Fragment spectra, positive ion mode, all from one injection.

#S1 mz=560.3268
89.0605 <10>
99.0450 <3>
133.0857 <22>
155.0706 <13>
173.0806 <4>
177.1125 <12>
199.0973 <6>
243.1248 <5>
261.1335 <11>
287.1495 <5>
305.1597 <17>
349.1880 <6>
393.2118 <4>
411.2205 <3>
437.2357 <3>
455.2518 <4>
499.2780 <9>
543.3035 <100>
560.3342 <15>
Best ion formula, uncertain: C24H50NO13+. (p = 0.66). Retention time: 12.3 min.
Candidates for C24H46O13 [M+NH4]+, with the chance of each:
- OCCOCCOCCOCCOCCOC1COC2C(OCCOCCOCCOCCO)COC12 (in silico): 0.09
- OCCOCCOCCOCCOCCOC=COC=COCCOCCOCCOCCOCCO (in silico): 0.04
- O=C(O)CCCCC(=O)OCCOCCOCCOCCOCCOCCOCCOCCOCCO: 0.03
- something else: 0.84
Fragment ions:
- m/z 560.3342 C24H50NO13+ (precursor)
- m/z 543.3035 C24H47O13+
- m/z 499.2780 C22H43O12+
- m/z 305.1597 C14H25O7+
- m/z 287.1495 C14H23O6+
- m/z 261.1335 C12H21O6+
- m/z 243.1248 C12H19O5+
- m/z 199.0973 C10H15O4+
- m/z 177.1125 C8H17O4+
- m/z 155.0706 C8H11O3+
- m/z 133.0857 C6H13O3+
- m/z 89.0605 C4H9O2+

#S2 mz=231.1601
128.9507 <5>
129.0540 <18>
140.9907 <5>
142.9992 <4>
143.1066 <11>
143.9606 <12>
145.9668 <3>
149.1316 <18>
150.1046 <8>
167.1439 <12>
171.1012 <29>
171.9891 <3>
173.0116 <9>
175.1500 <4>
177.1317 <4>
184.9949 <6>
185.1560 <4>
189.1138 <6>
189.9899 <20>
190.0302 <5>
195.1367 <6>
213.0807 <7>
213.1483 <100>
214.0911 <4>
Ion C12H23O4+, likely [M+H]+ of C12H22O4; structure open. This scan alone may not settle the call. (p = 0.93). Retention time: 16.4 min.
Candidates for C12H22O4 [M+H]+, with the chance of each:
- Dodecanedioic acid, O=C(O)CCCCCCCCCCC(=O)O: 0.32
- something else: 0.68
Fragment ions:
- m/z 213.1483 C12H21O3+
- m/z 189.1138 C9H17O4+
- m/z 171.1012 C9H15O3+
- m/z 167.1439 C11H19O+
- m/z 143.1066 C8H15O2+
- m/z 129.0540 C6H9O3+

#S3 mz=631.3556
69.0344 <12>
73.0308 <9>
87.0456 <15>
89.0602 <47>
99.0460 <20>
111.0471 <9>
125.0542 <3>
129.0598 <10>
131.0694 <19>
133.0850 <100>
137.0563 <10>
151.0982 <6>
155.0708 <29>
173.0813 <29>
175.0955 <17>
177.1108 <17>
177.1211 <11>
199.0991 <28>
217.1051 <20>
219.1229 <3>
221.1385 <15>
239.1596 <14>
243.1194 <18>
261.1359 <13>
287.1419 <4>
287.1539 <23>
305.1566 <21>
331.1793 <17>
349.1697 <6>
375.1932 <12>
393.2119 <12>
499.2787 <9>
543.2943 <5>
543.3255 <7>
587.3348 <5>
Ion C28H55O15+, likely [M+H]+ of C28H54O15; structure open. Retention time: 12.9 min.

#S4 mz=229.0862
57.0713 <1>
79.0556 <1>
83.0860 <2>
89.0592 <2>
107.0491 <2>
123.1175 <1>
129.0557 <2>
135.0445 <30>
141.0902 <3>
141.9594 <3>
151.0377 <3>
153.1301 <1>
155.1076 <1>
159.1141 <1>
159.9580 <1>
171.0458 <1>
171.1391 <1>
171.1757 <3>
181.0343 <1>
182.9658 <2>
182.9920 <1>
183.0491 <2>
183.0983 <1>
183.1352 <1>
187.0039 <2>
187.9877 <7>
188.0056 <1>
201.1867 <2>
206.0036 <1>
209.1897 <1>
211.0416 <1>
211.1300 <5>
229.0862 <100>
Fragments with one fitting formula: 89.0592 C4H9O2+. Candidate ion formulas, none certain: C14H13O3+ 0.29. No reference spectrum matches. Retention time: 15.2 min.

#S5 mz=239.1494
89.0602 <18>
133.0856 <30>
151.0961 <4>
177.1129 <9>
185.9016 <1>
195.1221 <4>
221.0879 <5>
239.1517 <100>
Likely pentaethylene glycol, OCCOCCOCCOCCOCCO (C10H22O6, [M+H]+). Likely class: Organooxygen compounds. (p = 0.87). Retention time: 9.8 min.
Candidates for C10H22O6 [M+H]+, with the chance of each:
- pentaethylene glycol, OCCOCCOCCOCCOCCO: 0.87
- something else: 0.13
Fragment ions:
- m/z 239.1517 C10H23O6+ (precursor)
- m/z 195.1221 C8H19O5+
- m/z 177.1129 C8H17O4+
- m/z 151.0961 C6H15O4+
- m/z 133.0856 C6H13O3+
- m/z 89.0602 C4H9O2+

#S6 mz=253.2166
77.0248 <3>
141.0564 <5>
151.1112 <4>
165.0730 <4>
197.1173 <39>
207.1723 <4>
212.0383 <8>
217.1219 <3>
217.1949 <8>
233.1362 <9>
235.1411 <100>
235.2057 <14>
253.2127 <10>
Best ion formula, uncertain: C16H29O2+. This scan alone may not settle the call. Some main peaks are unassigned, so the spectrum may be mixed. Retention time: 18.6 min.

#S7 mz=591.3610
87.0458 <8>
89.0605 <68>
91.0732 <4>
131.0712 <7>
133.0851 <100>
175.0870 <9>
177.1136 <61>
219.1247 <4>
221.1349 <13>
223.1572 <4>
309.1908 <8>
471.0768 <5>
[M+H]+ of C26H54O14: HO-PEG13-OH, OCCOCCOCCOCCOCCOCCOCCOCCOCCOCCOCCOCCOCCO. Likely class: Organooxygen compounds. (p = 0.93). Retention time: 12.9 min.
Candidates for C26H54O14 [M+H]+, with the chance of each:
- HO-PEG13-OH, OCCOCCOCCOCCOCCOCCOCCOCCOCCOCCOCCOCCOCCO: 0.93
- something else: 0.07
Fragment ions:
- m/z 309.1908 C14H29O7+
- m/z 221.1349 C17H17+
- m/z 219.1247 C10H19O5+
- m/z 177.1136 C8H17O4+
- m/z 131.0712 C6H11O3+
- m/z 89.0605 C4H9O2+
- m/z 87.0458 C4H7O2+

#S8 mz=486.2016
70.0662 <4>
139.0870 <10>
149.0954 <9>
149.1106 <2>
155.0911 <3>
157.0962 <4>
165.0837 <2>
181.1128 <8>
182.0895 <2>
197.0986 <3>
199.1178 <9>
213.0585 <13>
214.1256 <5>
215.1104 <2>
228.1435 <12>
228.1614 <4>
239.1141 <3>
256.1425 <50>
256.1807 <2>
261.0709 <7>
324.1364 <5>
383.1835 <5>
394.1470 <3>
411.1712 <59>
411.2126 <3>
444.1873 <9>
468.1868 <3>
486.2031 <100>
Ion C20H32N5O7S+, likely [M+H]+ of C20H31N5O7S; structure open. Likely class: Carboxylic acids and derivatives. (p = 0.88). Retention time: 14.4 min.
Candidates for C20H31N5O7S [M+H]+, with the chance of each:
- COc1cc(C)c(S(=O)(=O)NC(N)=NCCCC(NC(C)=O)C(=O)NCC(=O)O)c(C)c1C (in silico): 0.15
- something else: 0.85
Fragment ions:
- m/z 486.2031 C20H32N5O7S+ (precursor)
- m/z 411.1712 C18H27N4O5S+
- m/z 394.1470 C18H24N3O5S+
- m/z 228.1614 C12H22NO3+
- m/z 228.1435 C12H22NOS+
- m/z 213.0585 C10H13O3S+
- m/z 199.1178 C11H19OS+
- m/z 181.1128 C5H17N4OS+
- m/z 155.0911 C9H15S+
- m/z 139.0870 C7H11N2O+
- m/z 70.0662 C4H8N+

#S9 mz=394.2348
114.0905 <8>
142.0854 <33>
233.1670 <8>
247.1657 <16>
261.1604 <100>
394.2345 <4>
Ion C20H32N3O5+, likely [M+H]+ of C20H31N3O5; structure open. (p = 0.84). Retention time: 12.3 min.
Fragment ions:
- m/z 394.2345 C20H32N3O5+ (precursor)
- m/z 261.1604 C15H21N2O2+
- m/z 247.1657 C11H23N2O4+
- m/z 233.1670 C14H21N2O+

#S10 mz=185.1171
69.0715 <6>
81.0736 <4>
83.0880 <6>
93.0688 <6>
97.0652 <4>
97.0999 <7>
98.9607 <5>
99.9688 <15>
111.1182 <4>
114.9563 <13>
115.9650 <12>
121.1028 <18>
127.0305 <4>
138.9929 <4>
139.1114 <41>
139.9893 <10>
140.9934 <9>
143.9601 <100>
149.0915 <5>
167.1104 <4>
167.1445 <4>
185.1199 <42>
Ion formula C10H17O3+; adduct and structure open. This scan alone may not settle the call. Some main peaks are unassigned, so the spectrum may be mixed. Retention time: 14.4 min.

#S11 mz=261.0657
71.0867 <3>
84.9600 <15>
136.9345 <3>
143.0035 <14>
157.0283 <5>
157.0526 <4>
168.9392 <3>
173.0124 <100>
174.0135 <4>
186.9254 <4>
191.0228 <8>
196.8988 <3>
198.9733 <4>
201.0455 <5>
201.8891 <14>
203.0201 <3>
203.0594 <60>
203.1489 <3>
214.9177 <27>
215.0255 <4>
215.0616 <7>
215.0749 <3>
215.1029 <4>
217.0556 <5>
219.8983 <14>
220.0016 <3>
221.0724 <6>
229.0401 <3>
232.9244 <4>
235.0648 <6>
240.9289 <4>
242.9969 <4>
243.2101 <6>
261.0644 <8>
Candidate ion formulas, none certain: C8H13N4O4S+ 0.24. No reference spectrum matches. Retention time: 8.5 min.

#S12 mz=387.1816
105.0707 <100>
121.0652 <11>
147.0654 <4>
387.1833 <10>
[M+H]+ of C22H26O6; best candidate, uncertain: Cc1ccc(C2OC3COC(c4ccc(C)cc4)OC3C(C(O)CO)O2)cc1. (p = 0.50). Retention time: 18.5 min.
Candidates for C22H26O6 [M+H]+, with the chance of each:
- Cc1ccc(C2OC3COC(c4ccc(C)cc4)OC3C(C(O)CO)O2)cc1: 0.50
- Cc1ccc(C2OCC(C3OC(c4ccc(C)cc4)OC3C(O)CO)O2)cc1: 0.05
- Cc1ccc(C2OCC(C(O)C(O)C3COC(c4ccc(C)cc4)O3)O2)cc1: 0.04
- something else: 0.41
Fragment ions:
- m/z 387.1833 C22H27O6+ (precursor)
- m/z 121.0652 C8H9O+
- m/z 105.0707 C8H9+

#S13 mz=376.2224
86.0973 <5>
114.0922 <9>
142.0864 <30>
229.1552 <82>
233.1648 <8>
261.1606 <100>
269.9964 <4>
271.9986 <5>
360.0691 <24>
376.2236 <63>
Ion C20H30N3O4+, likely [M+H]+ of C20H29N3O4; structure open. (p = 0.83). Retention time: 13.7 min.
Candidates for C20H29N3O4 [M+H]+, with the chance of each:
- CC(C)C(C(=O)N1CCCC1C(=O)O)N(C)C(=O)C(N)Cc1ccccc1 (in silico): 0.20
- something else: 0.80
Fragment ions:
- m/z 376.2236 C20H30N3O4+ (precursor)
- m/z 261.1606 C15H21N2O2+
- m/z 233.1648 C14H21N2O+
- m/z 229.1552 C11H21N2O3+
- m/z 142.0864 C7H12NO2+
- m/z 114.0922 C6H12NO+
- m/z 86.0973 C5H12N+

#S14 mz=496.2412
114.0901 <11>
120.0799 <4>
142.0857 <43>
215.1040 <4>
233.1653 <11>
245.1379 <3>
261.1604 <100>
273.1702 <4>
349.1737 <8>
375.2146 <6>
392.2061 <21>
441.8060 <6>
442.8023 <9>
Best ion formula, uncertain: C22H34N5O8+. This spectrum alone may not be enough to confirm it. (p = 0.61). Retention time: 13.6 min.
Fragment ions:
- m/z 375.2146 C17H31N2O7+
- m/z 349.1737 C13H25N4O7+
- m/z 261.1604 C15H21N2O2+
- m/z 233.1653 C14H21N2O+

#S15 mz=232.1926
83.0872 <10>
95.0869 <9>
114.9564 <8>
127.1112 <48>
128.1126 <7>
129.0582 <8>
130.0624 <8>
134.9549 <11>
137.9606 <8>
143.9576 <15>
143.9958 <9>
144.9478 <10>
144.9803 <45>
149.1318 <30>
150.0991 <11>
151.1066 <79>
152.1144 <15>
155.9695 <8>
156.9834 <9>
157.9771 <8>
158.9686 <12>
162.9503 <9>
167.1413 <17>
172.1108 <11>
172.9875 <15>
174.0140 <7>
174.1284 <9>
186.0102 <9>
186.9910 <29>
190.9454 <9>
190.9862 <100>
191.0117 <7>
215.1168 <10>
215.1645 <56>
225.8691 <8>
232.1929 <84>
Best ion formula, uncertain: C12H26NO3+. This ion alone may not settle the call. Retention time: 16.1 min.

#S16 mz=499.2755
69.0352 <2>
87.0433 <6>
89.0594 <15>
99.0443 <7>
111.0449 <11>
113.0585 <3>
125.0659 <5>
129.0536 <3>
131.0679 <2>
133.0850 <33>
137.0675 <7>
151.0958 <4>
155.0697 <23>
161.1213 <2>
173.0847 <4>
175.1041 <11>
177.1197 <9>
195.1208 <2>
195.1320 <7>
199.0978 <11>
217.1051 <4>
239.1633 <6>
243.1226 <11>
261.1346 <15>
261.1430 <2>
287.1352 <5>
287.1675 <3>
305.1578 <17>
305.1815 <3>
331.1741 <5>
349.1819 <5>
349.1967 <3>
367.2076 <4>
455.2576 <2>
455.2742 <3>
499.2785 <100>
Ion C22H43O12+, likely [M+H]+ of C22H42O12; structure open. Retention time: 12.1 min.

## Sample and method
Acquired on: TripleTOF 5600
Study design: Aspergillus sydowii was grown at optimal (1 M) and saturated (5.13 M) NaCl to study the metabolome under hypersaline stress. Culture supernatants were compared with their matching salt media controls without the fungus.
Sample: run type: blank; method: TripleTOF 5600+ positive, Phenyl-Hexyl nanoLC
Study: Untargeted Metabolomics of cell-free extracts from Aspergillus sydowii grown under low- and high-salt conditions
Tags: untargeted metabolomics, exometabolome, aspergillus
